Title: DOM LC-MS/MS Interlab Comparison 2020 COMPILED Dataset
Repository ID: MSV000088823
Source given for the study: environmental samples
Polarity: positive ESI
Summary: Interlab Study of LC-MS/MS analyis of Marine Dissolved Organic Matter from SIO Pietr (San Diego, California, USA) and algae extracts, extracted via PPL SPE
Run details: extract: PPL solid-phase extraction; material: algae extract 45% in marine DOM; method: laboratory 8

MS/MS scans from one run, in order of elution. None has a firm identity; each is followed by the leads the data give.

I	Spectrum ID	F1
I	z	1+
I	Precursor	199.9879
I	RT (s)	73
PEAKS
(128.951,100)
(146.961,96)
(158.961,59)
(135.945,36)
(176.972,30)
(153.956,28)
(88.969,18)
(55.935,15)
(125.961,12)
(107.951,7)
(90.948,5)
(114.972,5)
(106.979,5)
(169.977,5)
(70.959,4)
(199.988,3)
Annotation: Reads as inorganic or metal-containing ion. (p = 0.80)

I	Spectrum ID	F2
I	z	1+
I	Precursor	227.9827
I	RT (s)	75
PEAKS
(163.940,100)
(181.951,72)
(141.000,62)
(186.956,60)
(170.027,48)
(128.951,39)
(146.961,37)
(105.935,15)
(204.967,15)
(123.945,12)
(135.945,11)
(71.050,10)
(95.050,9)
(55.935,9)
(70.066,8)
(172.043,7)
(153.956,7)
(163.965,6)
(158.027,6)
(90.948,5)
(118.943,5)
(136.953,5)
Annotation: Reads as inorganic or metal-containing ion. (p = 0.80)

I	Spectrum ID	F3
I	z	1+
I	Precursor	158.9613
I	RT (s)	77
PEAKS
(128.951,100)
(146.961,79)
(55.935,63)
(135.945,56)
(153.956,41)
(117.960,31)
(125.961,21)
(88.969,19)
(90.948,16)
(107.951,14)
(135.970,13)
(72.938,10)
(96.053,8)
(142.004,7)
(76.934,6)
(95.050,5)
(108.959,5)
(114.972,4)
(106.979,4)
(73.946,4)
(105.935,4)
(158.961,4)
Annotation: Reads as inorganic or metal-containing ion. (p = 0.80)

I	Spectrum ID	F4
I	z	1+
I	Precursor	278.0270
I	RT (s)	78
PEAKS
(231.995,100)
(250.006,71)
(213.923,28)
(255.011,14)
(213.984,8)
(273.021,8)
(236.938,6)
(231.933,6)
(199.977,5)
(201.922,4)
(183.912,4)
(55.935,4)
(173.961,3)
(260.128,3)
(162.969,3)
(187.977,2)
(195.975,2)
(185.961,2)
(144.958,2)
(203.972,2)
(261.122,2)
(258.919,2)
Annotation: Reads as metal adduct ion. (p = 0.59)

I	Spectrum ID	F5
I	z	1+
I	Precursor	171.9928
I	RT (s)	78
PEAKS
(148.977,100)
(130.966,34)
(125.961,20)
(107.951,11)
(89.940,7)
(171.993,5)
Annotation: Reads as inorganic or metal-containing ion. (p = 0.80)

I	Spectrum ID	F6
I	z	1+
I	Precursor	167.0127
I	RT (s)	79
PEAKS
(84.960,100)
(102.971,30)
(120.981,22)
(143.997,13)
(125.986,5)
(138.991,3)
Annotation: Reads as inorganic or metal-containing ion. (p = 0.80)

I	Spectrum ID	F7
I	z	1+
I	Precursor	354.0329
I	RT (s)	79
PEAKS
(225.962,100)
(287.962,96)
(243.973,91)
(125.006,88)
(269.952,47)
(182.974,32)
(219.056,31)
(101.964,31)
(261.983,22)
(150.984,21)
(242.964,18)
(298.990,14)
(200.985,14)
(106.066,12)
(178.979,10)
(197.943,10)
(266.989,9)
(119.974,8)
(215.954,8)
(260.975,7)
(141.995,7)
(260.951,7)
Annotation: Reads as inorganic or metal-containing ion. (p = 0.80)

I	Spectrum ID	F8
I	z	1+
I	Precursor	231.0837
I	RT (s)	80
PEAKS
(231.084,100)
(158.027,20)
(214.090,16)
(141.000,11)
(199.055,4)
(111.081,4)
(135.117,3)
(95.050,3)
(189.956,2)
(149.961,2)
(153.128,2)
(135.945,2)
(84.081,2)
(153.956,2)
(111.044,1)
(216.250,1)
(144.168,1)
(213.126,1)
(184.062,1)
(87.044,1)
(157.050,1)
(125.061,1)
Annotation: Ion formula probably C8H16NaO6+. A better scan would help confirm this.

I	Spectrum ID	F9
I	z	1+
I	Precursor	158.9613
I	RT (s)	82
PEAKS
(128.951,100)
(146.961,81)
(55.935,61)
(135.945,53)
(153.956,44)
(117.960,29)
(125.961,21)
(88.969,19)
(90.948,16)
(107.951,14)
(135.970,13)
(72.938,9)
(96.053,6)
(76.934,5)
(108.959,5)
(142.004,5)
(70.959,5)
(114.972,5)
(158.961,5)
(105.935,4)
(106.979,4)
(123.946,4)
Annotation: Reads as inorganic or metal-containing ion. (p = 0.80)

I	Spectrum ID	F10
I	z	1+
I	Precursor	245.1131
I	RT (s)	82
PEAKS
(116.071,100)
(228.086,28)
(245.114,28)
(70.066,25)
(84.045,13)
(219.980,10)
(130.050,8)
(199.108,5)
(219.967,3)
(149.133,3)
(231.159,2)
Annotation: Tentatively gamma-Glutamylproline, NC(CCC(=O)N1CCCC1C(=O)O)C(=O)O (C10H16N2O5, [M+H]+). (p = 0.61).
Annotated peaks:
  70.066 C4H8N+
  84.045 C4H6NO+
  116.071 C5H10NO2+
  130.050 C5H8NO3+
  199.108 C9H15N2O3+ (loss of CH2O2)
  228.086 C10H14NO5+ (loss of NH3)
  245.114 C10H17N2O5+ precursor
Possible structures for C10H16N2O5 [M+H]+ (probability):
  gamma-Glutamylproline, NC(CCC(=O)N1CCCC1C(=O)O)C(=O)O (0.61)
  Glu-Pro, NC(CCC(=O)O)C(=O)N1CCCC1C(=O)O (0.04)
  not listed (0.35)

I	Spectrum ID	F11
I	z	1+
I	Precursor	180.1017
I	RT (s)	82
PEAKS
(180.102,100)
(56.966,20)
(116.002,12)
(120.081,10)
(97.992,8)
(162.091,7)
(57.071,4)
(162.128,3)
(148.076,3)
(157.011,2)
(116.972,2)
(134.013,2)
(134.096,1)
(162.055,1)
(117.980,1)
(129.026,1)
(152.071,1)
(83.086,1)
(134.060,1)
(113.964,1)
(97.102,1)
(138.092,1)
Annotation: Likely formula C10H13NO2 ([M+H]+, ion C10H14NO2+).

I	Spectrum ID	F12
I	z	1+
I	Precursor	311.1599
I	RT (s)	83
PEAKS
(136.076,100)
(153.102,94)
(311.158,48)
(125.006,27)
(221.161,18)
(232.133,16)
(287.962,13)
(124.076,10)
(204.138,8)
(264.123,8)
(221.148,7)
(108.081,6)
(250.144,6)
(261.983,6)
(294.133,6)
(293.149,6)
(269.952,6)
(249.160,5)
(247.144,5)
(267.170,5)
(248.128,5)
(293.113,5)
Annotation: Likely formula C15H22N2O5 ([M+H]+, ion C15H23N2O5+). A better scan would help confirm this. (p = 0.77).
Annotated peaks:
  108.081 C7H10N+
  124.076 C7H10NO+
  136.076 C8H10NO+
  153.102 C8H13N2O+
  204.138 C13H18NO+
  232.133 C14H18NO2+ (loss of CH5NO3)
  247.144 C14H19N2O2+ (loss of CH2O2 + H2O)
  248.128 C14H18NO3+ (loss of CH5NO2)
  249.160 C14H21N2O2+ (loss of CH2O3)
  250.144 C14H20NO3+ (loss of CH3NO2)
  264.123 C14H18NO4+ (loss of CH5NO)
  267.170 C14H23N2O3+ (loss of CO2)
  293.149 C15H21N2O4+ (loss of H2O)
  294.133 C15H20NO5+ (loss of NH3)
  311.158 C15H23N2O5+ precursor
Possible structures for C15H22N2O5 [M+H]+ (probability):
  NCCCCC(NC(Cc1ccc(O)cc1)C(=O)O)C(=O)O (0.15)
  NC(CCCCNC(Cc1ccc(O)cc1)C(=O)O)C(=O)O (0.06)
  not listed (0.79)

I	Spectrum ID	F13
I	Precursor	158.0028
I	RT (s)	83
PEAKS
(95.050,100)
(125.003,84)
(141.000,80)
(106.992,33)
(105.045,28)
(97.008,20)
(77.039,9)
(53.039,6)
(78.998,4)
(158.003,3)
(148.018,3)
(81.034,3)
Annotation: Unknown.

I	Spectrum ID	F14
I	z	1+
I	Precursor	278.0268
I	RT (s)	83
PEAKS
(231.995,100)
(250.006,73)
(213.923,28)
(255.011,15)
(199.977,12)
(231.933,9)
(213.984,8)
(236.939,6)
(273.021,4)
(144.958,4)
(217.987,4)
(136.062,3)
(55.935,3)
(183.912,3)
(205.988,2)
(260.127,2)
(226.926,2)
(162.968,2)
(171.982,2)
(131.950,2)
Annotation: Reads as metal adduct ion. (p = 0.59)

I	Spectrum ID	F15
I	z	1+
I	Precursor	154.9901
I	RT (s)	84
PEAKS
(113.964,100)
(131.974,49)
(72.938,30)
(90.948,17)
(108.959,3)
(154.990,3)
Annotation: Reads as inorganic or metal-containing ion. (p = 0.80)

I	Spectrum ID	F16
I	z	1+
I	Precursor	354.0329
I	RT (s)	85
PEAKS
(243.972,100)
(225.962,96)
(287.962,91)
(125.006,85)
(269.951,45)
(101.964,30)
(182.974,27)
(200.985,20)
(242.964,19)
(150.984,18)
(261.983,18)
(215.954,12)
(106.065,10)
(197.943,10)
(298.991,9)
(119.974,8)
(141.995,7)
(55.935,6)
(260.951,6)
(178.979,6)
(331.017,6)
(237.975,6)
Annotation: Reads as inorganic or metal-containing ion. (p = 0.80)

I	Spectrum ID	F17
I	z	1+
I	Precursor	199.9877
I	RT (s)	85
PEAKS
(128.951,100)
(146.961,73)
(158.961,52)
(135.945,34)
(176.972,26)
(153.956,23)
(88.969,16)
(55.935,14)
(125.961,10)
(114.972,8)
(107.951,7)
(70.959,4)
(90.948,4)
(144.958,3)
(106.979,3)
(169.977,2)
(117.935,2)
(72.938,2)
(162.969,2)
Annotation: Reads as inorganic or metal-containing ion. (p = 0.80)

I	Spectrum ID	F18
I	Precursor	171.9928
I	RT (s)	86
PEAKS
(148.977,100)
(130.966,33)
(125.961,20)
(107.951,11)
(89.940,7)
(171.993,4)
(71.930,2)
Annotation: Reads as inorganic or metal-containing ion. (p = 0.80)

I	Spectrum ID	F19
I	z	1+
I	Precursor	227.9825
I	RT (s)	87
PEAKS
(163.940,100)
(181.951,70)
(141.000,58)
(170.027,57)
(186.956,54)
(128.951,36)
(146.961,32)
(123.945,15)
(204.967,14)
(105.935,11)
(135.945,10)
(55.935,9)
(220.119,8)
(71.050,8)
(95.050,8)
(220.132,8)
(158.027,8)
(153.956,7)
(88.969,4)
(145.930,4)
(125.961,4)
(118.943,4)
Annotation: Reads as inorganic or metal-containing ion. (p = 0.80)

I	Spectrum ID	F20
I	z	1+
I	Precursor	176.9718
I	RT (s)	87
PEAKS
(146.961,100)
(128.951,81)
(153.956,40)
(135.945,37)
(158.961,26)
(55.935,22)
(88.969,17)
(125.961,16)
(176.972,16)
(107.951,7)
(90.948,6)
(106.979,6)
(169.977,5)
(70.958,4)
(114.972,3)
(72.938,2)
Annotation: Reads as inorganic or metal-containing ion. (p = 0.80)

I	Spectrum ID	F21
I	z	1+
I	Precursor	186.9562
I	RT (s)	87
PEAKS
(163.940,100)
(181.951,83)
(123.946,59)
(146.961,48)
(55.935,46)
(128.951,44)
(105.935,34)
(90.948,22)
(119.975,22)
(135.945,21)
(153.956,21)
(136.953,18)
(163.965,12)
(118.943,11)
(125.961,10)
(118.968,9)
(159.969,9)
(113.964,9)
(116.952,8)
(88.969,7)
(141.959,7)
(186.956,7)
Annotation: Reads as inorganic or metal-containing ion. (p = 0.80)

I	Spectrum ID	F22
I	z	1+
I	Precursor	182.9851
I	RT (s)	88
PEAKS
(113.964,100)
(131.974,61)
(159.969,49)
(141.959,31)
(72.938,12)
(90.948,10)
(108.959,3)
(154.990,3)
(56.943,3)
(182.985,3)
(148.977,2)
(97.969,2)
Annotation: Reads as inorganic or metal-containing ion. (p = 0.80)
